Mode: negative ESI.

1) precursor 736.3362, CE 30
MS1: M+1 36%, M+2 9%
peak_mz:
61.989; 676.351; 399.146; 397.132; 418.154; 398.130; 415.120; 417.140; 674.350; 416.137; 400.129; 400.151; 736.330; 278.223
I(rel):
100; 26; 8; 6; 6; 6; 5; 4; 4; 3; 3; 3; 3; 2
Formula candidates: C33H54NO17- 0.55. Under C33H54NO17-: peaks explained: 418.154 C14H28NO13-, 417.140 C18H25O11-, 415.120 C18H23O11-, 398.130 C14H24NO12-. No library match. It comes off at 212 s.

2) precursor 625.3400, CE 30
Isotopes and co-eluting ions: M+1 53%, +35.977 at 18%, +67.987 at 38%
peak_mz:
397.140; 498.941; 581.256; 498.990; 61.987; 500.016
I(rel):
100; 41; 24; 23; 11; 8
Ion formula probably C29H53O14-. A better scan would help confirm this. Much of the strong signal is not assigned to this ion. It comes off at 215 s.

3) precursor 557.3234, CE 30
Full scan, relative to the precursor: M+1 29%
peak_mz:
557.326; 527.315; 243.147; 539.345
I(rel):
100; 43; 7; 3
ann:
precursor; C24H43N6O7-; -; -
C25H45N6O8-; most likely C25H46N6O8 as [M-H]-. No structure assigned. A better scan would help confirm this. It comes off at 219 s.

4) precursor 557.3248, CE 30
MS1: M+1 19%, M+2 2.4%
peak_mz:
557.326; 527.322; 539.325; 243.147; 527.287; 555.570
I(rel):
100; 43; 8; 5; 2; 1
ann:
precursor; C24H43N6O7-; C25H43N6O7-; -; C23H39N6O8-; -
C25H45N6O8-; most likely C25H46N6O8 as [M-H]-. No structure assigned. It comes off at 219 s.

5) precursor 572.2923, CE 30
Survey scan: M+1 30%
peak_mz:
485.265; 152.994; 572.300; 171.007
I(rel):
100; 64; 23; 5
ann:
C25H42O7P-; C3H6O5P-; precursor; -
Tentatively the lipid LPS 22:4 (C28H48NO9P, [M-H]-). It comes off at 219 s.

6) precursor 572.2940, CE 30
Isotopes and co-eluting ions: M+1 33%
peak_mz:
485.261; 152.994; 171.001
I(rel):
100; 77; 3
Ion formula C28H47NO9P-; adduct and structure open. It comes off at 220 s.

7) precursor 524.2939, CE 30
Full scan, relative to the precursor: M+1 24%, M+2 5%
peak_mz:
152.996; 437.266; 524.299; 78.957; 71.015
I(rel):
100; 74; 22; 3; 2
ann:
C3H6O5P-; C21H42O7P-; precursor; -; -
Probably LPS 18:0, C24H48NO9P, as [M-H]-. It comes off at 222 s.

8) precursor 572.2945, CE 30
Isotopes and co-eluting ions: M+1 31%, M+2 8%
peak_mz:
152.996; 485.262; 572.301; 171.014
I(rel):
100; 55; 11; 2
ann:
C3H6O5P-; -; precursor; -
Tentatively the lipid LPS 22:4 (C28H48NO9P, [M-H]-). It comes off at 224 s.

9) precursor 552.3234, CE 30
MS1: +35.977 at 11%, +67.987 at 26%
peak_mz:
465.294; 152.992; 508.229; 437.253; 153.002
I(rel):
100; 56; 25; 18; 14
Ion formula probably C26H49NO9P-. The selected precursor is its M+2 isotope peak. It comes off at 225 s.

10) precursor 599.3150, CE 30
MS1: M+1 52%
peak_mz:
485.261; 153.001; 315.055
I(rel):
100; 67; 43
Ion formula probably C27H52O12P-. A better scan would help confirm this. It comes off at 225 s.

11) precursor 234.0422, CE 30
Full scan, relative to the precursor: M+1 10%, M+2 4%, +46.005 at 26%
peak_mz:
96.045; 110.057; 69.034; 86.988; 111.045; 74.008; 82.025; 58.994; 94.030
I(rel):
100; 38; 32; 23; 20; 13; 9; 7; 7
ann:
C5H6NO-; -; C4H5O-; -; C6H7O2-; C2H4NS-; -; C2H3S-; C5H4NO-
C8H12NO5S-; most likely C8H13NO5S as [M-H]-. No structure assigned. A better scan would help confirm this. It comes off at 226 s.

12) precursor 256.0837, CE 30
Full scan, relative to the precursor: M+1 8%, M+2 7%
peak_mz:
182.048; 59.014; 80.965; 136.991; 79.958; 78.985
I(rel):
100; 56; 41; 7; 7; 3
Formula candidates: C8H18NO6S- 0.80. Top candidate: [M-H]- of C8H19NO6S. Under C8H18NO6S-: peaks explained: 182.048 C5H12NO4S-, 136.991 C3H5O4S-, 80.965 HO3S-, 59.014 C2H3O2-. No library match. It comes off at 226 s.

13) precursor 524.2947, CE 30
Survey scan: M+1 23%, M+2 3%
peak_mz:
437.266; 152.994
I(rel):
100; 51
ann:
C21H42O7P-; C3H6O5P-
Tentatively the lipid LPS 18:0 (C24H48NO9P, [M-H]-). It comes off at 226 s.

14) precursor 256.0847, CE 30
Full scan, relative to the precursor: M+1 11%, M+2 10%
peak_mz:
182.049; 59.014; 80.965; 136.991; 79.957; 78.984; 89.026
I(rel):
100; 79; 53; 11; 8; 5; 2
Formula candidates: C8H18NO6S- 0.82. Top candidate: [M-H]- of C8H19NO6S. Under C8H18NO6S-: peaks explained: 182.049 C5H12NO4S-, 136.991 C3H5O4S-, 80.965 HO3S-, 78.984 CH3O2S-, 59.014 C2H3O2-. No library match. It comes off at 227 s.

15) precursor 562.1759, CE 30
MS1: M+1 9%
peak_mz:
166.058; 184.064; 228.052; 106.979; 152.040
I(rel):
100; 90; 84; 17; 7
Formula candidates: C22H33N3O12P- 0.20. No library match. It comes off at 227 s.

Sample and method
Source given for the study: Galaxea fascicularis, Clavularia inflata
Instrument: ABI Sciex 6600 TripleTOF
Study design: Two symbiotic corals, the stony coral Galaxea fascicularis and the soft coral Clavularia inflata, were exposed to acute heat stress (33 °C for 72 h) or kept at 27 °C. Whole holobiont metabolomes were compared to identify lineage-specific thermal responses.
Time: 72 h
Method: HILIC, negative mode
Material: whole coral holobiont
Treatment: control (27 °C)
Run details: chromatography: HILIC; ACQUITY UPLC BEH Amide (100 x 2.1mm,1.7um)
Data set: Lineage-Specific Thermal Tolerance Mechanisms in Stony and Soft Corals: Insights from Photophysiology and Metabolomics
